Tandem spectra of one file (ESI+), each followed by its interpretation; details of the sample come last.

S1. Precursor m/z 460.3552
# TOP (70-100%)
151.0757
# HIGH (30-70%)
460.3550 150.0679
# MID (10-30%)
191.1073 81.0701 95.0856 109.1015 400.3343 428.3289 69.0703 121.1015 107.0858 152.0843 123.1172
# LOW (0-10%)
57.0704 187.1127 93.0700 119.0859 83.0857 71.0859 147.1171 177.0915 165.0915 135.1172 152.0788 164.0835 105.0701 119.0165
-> Losses from the precursor: CH4O to 428.3289, C2H4O2 to 400.3343. Tentative formulas, best first: C25H51NO4P+ (score 0.84, explains 100%). Under C25H51NO4P+: assigned ions: 428.3289 C24H47NO3P+, 187.1127 C13H15O+, 147.1171 C11H15+, 135.1172 C10H15+, 123.1172 C9H15+, 119.0859 C9H11+, 109.1015 C8H13+, 107.0858 C8H11+, 105.0701 C8H9+, 95.0856 C7H11+, 93.0700 C7H9+, 83.0857 C6H11+, 81.0701 C6H9+, 71.0859 C5H11+, 69.0703 C5H9+, 57.0704 C4H9+. RT 6.0 min.

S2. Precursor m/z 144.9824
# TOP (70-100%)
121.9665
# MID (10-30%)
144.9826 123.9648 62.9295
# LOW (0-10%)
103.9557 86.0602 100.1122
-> Likely inorganic or metal-containing ion. (p = 0.80). RT 6.0 min.

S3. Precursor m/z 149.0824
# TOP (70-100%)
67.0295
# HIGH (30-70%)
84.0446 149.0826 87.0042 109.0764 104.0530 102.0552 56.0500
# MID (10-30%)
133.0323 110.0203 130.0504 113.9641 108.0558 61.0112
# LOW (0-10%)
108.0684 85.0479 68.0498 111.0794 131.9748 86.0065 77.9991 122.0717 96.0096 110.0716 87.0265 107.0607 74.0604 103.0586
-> Ion formula C7H9N4+; adduct and structure open. This scan alone may not settle the call. RT 6.0 min.

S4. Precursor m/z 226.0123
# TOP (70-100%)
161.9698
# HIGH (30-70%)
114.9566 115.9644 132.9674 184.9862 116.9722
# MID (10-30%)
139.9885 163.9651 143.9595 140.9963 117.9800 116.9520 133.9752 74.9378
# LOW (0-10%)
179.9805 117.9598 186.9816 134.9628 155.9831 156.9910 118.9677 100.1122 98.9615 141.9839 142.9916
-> Likely inorganic or metal-containing ion. (p = 0.80). RT 6.0 min.

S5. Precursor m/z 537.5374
# TOP (70-100%)
282.2795 [C18H36NO+]
# MID (10-30%)
281.2955 [C18H37N2+] 299.3061 [C18H39N2O+] 283.2829
# LOW (0-10%)
264.2689 [C18H34N+] 145.0864
-> [M+H]+ of C34H68N2O2; a weak lead is N-[2-(hexadecanoylamino)ethyl]hexadecanamide, CCCCCCCCCCCCCCCC(=O)NCCNC(=O)CCCCCCCCCCCCCCC or something close to it. Likely class: Fatty Acyls. (p = 0.68). RT 6.0 min.
Ranked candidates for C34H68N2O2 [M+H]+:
- N-[2-(hexadecanoylamino)ethyl]hexadecanamide, CCCCCCCCCCCCCCCC(=O)NCCNC(=O)CCCCCCCCCCCCCCC, p=0.68
- not listed, p=0.32

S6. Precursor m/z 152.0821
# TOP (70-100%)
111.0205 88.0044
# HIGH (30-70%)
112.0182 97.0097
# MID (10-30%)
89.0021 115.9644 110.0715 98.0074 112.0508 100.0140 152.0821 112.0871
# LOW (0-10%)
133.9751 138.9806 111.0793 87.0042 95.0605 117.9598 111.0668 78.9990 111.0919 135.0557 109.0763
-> Ion formula probably C7H10N3O+. This scan alone may not settle the call. Some main peaks are unassigned, so the spectrum may be mixed. RT 6.1 min.

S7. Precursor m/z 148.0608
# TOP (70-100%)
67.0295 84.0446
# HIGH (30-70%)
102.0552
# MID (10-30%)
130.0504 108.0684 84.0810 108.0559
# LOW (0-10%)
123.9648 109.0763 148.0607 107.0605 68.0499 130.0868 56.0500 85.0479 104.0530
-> Ion formula C5H10NO4+; adduct and structure open. RT 6.1 min.

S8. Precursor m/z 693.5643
# TOP (70-100%)
693.5646 [C40H78NaO7+ precursor]
# HIGH (30-70%)
59.0496 [C3H7O+]
# MID (10-30%)
353.2662 [C19H38NaO4+]
# LOW (0-10%)
57.0340 [C3H5O+] 115.0369 [C3H8NaO3+] 87.0443 [C4H7O2+] 117.0912 [C6H13O2+] 89.0598 175.1333 [C9H19O3+] 71.0859 [C5H11+] 81.0700 [C6H9+] 264.2688 354.2707 83.0856 [C6H11+] 133.0864 109.1014 [C8H13+] 57.0704 [C4H9+] 115.0757 [C6H11O2+] 85.1013 [C6H13+] 60.0449 99.0805 [C6H11O+]
-> Ion formula probably C40H78NaO7+. (p = 0.78). RT 6.1 min.

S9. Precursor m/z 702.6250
# TOP (70-100%)
313.2739 [C19H37O3+]
# MID (10-30%)
95.0856 [C7H11+] 314.2773 81.0701 [C6H9+] 57.0704 [C4H9+] 71.0858 [C5H11+] 97.1013 [C7H13+] 184.0738 [C9H12O4+•] 109.1014 [C8H13+] 83.0857 [C6H11+] 280.2999 [C19H38N+] 59.0496 [C3H7O+]
# LOW (0-10%)
85.1013 [C6H13+] 239.2370 [C16H31O+] 57.0340 [C3H5O+] 75.0443 [C3H7O2+] 123.1171 [C9H15+] 69.0702 [C5H9+] 67.0546 [C5H7+] 111.1171 [C8H15+] 257.2476 [C16H33O2+]
-> C41H84NO7+; most likely C41H80O7 as [M+NH4]+. No structure assigned. (p = 0.72). RT 6.1 min.

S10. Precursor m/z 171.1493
# TOP (70-100%)
171.1494 [C9H19N2O+ precursor] 89.0711 [C3H9N2O+ (C6H10 lost)]
# HIGH (30-70%)
72.0447 [C3H6NO+ (C6H13N lost)] 86.0966 [C5H12N+ (C4H7NO lost)]
# MID (10-30%)
83.0857 [C6H11+ (C3H8N2O lost)] 130.0503 132.1024
# LOW (0-10%)
130.0616 112.0760 [C6H10NO+ (C3H9N lost)] 84.0446 [C4H6NO+ (C5H13N lost)] 130.0868 55.0548 [C4H7+] 70.0655 [C4H8N+] 84.0810 [C5H10N+ (C4H9NO lost)] 114.0917 [C6H12NO+ (C3H7N lost)] 154.0868 112.0396 114.0553
-> C9H19N2O+; most likely C9H18N2O as [M+H]+. No structure assigned. (p = 0.90). RT 6.2 min.
Ranked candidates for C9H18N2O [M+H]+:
- 3-Cyclohexyl-1,1-dimethylurea, CN(C)C(=O)NC1CCCCC1, p=0.45
- not listed, p=0.55

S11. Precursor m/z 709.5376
# TOP (70-100%)
59.0497 [C3H7O+]
# HIGH (30-70%)
709.5394 [C40H78KO7+ precursor] 95.0856 [C7H11+] 485.3012
# MID (10-30%)
81.0701 [C6H9+] 117.0914 [C6H13O2+] 57.0340 [C3H5O+] 91.9121 60.0449 107.0858 [C8H11+] 57.0704 [C4H9+] 97.1011 [C7H13+] 87.0441 [C4H7O2+] 115.0758 [C6H11O2+] 71.0859 [C5H11+]
# LOW (0-10%)
612.3207 55.0547 [C4H7+] 89.0599 313.2736 [C19H37O3+] 230.1469 513.9993 611.1758 587.7612 151.0273 311.2925 109.1013 [C8H13+] 82.8693 97.0651 [C6H9O+]
-> C40H78KO7+; most likely C40H78O7 as [M+K]+. No structure assigned. Another ion of the same compound would help confirm this. (p = 0.80). RT 6.2 min.

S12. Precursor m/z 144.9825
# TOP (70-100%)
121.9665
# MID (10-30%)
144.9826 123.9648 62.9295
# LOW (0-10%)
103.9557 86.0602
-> Likely inorganic or metal-containing ion. (p = 0.80). RT 6.2 min.

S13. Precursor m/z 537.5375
# TOP (70-100%)
282.2795 [C18H36NO+]
# MID (10-30%)
281.2954 [C18H37N2+] 299.3060 [C18H39N2O+] 283.2828
# LOW (0-10%)
300.3094
-> [M+H]+ of C34H68N2O2; a weak lead is N-[2-(hexadecanoylamino)ethyl]hexadecanamide, CCCCCCCCCCCCCCCC(=O)NCCNC(=O)CCCCCCCCCCCCCCC or something close to it. Likely class: Fatty Acyls. (p = 0.68). RT 6.2 min.
Ranked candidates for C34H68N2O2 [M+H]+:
- N-[2-(hexadecanoylamino)ethyl]hexadecanamide, CCCCCCCCCCCCCCCC(=O)NCCNC(=O)CCCCCCCCCCCCCCC, p=0.68
- not listed, p=0.32

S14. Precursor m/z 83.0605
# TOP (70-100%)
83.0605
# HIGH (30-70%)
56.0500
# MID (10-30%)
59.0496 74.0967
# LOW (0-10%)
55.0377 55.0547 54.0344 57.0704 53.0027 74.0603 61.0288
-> C4H7N2+; most likely C4H6N2 as [M+H]+. No structure assigned. RT 6.2 min.

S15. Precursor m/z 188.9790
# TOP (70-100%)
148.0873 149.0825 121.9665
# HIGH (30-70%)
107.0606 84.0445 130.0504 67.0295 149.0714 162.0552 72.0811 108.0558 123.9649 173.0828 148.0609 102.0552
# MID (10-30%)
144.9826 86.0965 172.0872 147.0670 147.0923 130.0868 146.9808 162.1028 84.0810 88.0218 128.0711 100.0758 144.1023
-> No annotation. RT 6.2 min.

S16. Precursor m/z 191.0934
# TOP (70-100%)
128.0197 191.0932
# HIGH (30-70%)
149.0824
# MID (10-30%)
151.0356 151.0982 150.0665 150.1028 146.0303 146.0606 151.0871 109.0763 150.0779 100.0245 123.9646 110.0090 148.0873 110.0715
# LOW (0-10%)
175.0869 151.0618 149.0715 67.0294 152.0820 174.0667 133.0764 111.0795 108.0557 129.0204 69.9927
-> Losses from the precursor: C2H2O to 149.0824, HNCO to 148.0873. By mass alone: 151.0982 C7H11N4+, 151.0618 C6H7N4O+, 150.0779 C6H8N5+, 149.0824 C7H9N4+, 148.0873 C8H10N3+, 133.0764 C8H9N2+, 110.0715 C5H8N3+, 109.0763 C6H9N2+, 108.0557 C5H6N3+, 67.0294 C3H3N2+. RT 6.3 min.

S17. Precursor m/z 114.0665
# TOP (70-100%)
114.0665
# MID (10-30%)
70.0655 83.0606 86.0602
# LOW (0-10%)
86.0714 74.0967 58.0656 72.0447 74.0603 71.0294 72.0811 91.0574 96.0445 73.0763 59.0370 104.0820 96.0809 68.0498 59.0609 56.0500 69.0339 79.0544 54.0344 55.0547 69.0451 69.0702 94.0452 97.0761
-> Ion formula C4H8N3O+; adduct and structure open. Possibly formed in the source. RT 6.3 min.

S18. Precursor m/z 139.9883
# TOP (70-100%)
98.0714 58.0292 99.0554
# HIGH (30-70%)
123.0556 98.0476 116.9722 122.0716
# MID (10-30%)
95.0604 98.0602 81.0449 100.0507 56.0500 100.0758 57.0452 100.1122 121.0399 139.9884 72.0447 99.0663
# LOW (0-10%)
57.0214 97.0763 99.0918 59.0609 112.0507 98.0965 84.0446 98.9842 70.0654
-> Not annotated. RT 6.3 min.

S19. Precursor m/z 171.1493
# TOP (70-100%)
171.1495 [C9H19N2O+ precursor] 89.0711 [C3H9N2O+ (C6H10 lost)]
# HIGH (30-70%)
72.0447 [C3H6NO+ (C6H13N lost)]
# MID (10-30%)
86.0966 [C5H12N+ (C4H7NO lost)] 83.0857 [C6H11+ (C3H8N2O lost)] 130.0504
# LOW (0-10%)
84.0446 [C4H6NO+ (C5H13N lost)] 112.0759 [C6H10NO+ (C3H9N lost)] 132.1024 130.0616 130.0868 55.0548 [C4H7+] 111.0920 [C6H11N2+ (C3H8O lost)] 70.0655 [C4H8N+] 112.0398
-> C9H19N2O+; most likely C9H18N2O as [M+H]+. No structure assigned. (p = 0.90). RT 6.3 min.
Ranked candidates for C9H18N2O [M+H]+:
- 3-Cyclohexyl-1,1-dimethylurea, CN(C)C(=O)NC1CCCCC1, p=0.45
- not listed, p=0.55

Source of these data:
Species: Mus musculus
Acquired on: Q-Exactive
Material: feces
Data set: assorted dataset
